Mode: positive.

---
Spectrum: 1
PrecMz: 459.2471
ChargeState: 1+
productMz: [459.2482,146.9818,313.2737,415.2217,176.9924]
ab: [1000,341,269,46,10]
label: ["C21H41NaO7P+ (precursor)","C2H5NaO4P+","C19H37O3+","C19H37NaO6P+",null]
Annotation: [M+Na]+ of C21H41O7P; a weak lead is C=COP(=O)(O)OCC(O)COC(=O)CCCCCCCCCCCCCCC or something close to it. Likely class: Glycerophospholipids. Observed at 7.5 min.
Possible structures for C21H41O7P [M+Na]+ (probability): C=COP(=O)(O)OCC(O)COC(=O)CCCCCCCCCCCCCCC (0.25) | CCCCCCCCCCCCCCCC(=O)OCC(O)COP1(=O)OCCO1 (in silico) (0.10) | something else (0.65)

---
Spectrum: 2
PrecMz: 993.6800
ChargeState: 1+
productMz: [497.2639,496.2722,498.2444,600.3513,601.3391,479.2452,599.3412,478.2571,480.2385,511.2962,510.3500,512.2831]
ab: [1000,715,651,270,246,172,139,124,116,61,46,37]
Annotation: Ion formula probably C48H101N2O14P2+. What was isolated is the M+2 isotope of that ion. Observed at 7.5 min.

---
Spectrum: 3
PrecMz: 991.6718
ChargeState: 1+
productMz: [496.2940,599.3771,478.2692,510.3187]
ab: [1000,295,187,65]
label: ["C23H48NO6P2+",null,"C19H46NO8P2+","C24H49NO8P+"]
Annotation: The ion is C48H101N2O14P2+. A better scan would help confirm this. Observed at 7.7 min.

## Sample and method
Sample origin: Homo sapiens
Acquired on: LTQ Velos ETD
Clinical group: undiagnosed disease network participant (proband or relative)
Method: LC-MS/MS lipidomics positive mode
Material: blood plasma
Title: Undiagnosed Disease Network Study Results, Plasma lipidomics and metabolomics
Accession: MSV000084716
